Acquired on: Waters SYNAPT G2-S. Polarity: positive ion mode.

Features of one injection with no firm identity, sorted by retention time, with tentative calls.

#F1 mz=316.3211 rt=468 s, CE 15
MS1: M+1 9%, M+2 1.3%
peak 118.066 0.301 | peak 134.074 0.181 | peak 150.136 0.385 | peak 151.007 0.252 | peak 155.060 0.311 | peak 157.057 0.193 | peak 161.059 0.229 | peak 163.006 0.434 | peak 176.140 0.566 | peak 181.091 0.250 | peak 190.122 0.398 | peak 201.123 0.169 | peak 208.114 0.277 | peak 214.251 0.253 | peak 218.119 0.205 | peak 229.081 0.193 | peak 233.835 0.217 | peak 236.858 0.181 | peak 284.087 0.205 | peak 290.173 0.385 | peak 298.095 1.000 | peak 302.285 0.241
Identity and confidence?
Best ion formula, uncertain: C19H42NO2+. This scan alone may not settle the call. Some main peaks are unassigned, so the spectrum may be mixed.

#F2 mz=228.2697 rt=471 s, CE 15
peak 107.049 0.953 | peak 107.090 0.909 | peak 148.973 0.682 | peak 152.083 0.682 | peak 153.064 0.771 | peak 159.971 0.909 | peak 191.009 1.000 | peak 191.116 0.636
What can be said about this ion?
Best ion formula, uncertain: C15H34N+. This scan alone may not settle the call. Some main peaks are unassigned, so the spectrum may be mixed. The spectrum may be mixed.

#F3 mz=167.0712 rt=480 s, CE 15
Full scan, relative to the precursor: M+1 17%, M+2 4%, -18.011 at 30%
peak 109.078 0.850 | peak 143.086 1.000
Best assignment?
The ion is C9H11O3+. This scan alone may not settle the call. Some main peaks are unassigned, so the spectrum may be mixed.

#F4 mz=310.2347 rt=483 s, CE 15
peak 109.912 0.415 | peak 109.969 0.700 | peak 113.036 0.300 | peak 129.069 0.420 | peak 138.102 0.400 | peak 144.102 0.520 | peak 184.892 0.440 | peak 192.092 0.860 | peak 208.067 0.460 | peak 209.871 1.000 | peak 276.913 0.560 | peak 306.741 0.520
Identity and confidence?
Best ion formula, uncertain: C16H33NNaO3+. Another ion of the same compound would help confirm this. Some main peaks are unassigned, so the spectrum may be mixed. The spectrum may be mixed.

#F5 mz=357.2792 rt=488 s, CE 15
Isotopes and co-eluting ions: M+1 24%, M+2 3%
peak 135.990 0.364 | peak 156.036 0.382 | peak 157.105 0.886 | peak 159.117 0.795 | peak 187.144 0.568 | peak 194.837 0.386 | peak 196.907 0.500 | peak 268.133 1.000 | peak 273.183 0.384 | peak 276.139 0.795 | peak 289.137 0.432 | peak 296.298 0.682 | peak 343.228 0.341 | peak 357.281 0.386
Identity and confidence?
The ion is C24H37O2+. This scan alone may not settle the call. Some main peaks are unassigned, so the spectrum may be mixed.

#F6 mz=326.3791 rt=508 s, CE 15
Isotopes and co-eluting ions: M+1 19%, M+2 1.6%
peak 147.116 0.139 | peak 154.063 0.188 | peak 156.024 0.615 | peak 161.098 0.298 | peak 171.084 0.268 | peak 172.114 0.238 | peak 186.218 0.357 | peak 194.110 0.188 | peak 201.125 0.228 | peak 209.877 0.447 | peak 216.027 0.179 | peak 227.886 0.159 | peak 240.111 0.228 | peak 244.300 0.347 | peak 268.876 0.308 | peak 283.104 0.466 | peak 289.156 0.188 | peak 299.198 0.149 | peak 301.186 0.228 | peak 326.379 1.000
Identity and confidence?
Best ion formula, uncertain: C22H48N+. This scan alone may not settle the call. Some main peaks are unassigned, so the spectrum may be mixed.

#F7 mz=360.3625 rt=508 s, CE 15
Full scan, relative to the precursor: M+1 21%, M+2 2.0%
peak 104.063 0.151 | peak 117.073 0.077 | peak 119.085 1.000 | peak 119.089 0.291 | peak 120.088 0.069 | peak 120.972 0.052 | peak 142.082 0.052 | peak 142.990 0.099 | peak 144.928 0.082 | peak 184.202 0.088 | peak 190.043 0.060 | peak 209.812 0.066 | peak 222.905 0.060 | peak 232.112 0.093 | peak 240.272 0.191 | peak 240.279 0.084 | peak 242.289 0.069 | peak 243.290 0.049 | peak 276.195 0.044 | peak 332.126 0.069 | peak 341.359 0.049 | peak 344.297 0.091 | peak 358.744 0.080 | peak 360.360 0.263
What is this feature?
Best ion formula, uncertain: C25H46N+.
Peak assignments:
  119.085: C9H11+
  360.360: C25H46N+ (precursor)

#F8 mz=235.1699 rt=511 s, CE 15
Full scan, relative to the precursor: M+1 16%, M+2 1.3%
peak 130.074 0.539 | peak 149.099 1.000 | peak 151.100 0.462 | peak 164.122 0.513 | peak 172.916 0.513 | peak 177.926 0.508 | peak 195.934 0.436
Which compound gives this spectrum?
Best ion formula, uncertain: C15H23O2+. This scan alone may not settle the call. Some main peaks are unassigned, so the spectrum may be mixed.

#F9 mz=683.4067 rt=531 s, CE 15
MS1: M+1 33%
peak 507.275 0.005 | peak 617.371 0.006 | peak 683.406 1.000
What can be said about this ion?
Likely multiply charged ion. Another ion of the same compound would help confirm this.

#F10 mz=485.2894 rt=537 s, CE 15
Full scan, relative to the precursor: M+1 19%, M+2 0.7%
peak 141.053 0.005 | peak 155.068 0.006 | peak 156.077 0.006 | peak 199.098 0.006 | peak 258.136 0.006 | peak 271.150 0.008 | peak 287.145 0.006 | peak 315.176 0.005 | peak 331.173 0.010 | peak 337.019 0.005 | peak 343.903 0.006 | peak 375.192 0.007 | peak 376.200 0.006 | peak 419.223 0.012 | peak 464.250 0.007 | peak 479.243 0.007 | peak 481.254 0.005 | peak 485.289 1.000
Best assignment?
Likely multiply charged ion. Another ion of the same compound would help confirm this.

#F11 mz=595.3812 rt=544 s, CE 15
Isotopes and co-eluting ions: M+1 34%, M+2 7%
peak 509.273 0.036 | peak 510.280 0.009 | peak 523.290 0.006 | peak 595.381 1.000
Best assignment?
Tentatively CCCCCCCCCc1ccc(OCCOCCOCCOCCOCCOCCOCCOCCO)cc1 (C31H56O9, [M+Na]+). Another ion of the same compound would help confirm this.
Peak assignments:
  509.273: C25H42NaO9+ (C6H14 lost)
  523.290: C26H44NaO9+ (C5H12 lost)
  595.381: C31H56NaO9+ (precursor)

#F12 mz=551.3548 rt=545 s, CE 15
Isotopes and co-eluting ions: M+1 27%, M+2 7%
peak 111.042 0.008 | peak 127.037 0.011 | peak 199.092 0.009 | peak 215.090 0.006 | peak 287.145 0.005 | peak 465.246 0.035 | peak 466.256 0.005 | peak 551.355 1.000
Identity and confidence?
Ion C29H52NaO8+, likely [M+Na]+ of C29H52O8; structure open. This scan alone may not settle the call.
Candidates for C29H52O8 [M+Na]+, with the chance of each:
  0.30 CCCCCCC(C)(C)c1ccc(OCCOCCOCCOCCOCCOCCOCCO)cc1
  0.05 CCC(C)(C)CC(C)(C)c1ccc(OCCOCCOCCOCCOCCOCCOCCO)cc1 (in silico)
  0.65 other
Peak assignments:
  111.042: C4H8NaO2+
  127.037: C4H8NaO3+
  465.246: C23H38NaO8+ (C6H14 lost)
  551.355: C29H52NaO8+ (precursor)

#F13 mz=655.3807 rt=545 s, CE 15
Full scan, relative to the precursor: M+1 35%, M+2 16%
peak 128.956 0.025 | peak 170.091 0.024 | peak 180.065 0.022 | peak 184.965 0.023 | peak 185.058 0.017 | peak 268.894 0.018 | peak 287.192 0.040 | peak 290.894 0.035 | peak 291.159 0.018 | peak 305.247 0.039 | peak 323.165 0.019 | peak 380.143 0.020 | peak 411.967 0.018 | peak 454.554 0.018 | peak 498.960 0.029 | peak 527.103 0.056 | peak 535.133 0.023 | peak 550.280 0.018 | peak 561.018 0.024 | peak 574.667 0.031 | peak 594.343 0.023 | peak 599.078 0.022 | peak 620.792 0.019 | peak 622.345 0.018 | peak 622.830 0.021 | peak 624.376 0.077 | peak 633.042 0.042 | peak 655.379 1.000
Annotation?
Best ion formula, uncertain: C33H60KO10+. Another ion of the same compound would help confirm this.

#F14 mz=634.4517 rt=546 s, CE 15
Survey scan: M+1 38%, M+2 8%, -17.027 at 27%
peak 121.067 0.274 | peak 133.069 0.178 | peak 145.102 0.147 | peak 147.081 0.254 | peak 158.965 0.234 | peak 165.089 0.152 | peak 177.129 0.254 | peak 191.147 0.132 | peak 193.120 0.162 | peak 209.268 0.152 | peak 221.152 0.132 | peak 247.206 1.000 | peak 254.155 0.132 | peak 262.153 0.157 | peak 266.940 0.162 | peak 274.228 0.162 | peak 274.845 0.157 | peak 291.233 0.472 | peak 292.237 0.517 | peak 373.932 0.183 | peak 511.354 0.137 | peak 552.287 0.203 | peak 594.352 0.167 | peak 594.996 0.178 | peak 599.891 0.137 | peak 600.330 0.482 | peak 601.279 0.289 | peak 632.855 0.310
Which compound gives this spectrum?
Tentatively Nonoxynol-9, CCCCCCCCCc1ccc(OCCOCCOCCOCCOCCOCCOCCOCCOCCO)cc1 (C33H60O10, [M+NH4]+).

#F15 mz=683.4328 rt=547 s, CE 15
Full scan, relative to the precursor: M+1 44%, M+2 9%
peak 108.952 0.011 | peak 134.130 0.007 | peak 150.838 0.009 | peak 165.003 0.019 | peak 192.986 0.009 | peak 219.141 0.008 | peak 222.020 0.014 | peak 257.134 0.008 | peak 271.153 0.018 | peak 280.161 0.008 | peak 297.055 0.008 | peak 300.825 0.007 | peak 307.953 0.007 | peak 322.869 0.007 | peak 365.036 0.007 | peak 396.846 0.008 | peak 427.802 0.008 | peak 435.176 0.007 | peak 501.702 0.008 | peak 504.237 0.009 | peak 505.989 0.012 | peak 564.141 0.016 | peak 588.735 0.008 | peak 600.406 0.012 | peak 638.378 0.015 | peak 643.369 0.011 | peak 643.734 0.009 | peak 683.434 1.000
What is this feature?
Best ion formula, uncertain: C37H63O11+. This scan alone may not settle the call.

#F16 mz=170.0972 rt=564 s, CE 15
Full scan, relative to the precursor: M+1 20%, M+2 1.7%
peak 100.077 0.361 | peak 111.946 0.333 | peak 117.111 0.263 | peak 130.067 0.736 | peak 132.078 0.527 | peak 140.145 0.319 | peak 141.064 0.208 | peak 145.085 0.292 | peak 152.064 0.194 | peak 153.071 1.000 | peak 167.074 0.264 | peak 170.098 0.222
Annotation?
The ion is C12H12N+. This scan alone may not settle the call. Some main peaks are unassigned, so the spectrum may be mixed.

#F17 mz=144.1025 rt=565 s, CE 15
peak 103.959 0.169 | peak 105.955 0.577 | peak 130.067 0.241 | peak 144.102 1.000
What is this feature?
Best ion formula, uncertain: C7H14NO2+. This scan alone may not settle the call. The spectrum may be mixed.

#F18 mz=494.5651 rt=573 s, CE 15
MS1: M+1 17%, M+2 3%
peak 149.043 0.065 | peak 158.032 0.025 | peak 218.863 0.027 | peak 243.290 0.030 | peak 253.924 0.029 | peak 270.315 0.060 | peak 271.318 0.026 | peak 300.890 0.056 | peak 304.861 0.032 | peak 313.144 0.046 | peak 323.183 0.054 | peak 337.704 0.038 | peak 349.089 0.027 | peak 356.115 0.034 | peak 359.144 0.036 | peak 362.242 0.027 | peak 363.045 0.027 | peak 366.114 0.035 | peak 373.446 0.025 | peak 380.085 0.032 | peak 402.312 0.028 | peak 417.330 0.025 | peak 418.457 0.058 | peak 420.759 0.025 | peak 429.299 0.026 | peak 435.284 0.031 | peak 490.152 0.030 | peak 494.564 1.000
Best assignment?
Best ion formula, uncertain: C34H72N+. This scan alone may not settle the call.

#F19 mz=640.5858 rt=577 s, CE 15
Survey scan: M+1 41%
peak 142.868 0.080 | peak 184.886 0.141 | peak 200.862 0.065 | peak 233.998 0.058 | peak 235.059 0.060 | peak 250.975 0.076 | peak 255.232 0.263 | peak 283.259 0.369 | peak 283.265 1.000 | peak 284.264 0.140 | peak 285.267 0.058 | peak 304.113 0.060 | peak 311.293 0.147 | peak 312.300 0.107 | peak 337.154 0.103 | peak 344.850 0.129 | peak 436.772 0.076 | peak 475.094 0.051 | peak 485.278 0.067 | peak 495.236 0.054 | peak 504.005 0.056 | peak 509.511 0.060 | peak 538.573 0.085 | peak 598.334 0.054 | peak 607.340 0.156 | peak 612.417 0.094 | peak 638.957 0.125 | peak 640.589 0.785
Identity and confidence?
Best ion formula, uncertain: C39H78NO5+.
Peak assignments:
  255.232: C16H31O2+
  283.265: C18H35O2+
  311.293: C20H39O2+
  509.511: C37H65+
  640.589: C39H78NO5+ (precursor)
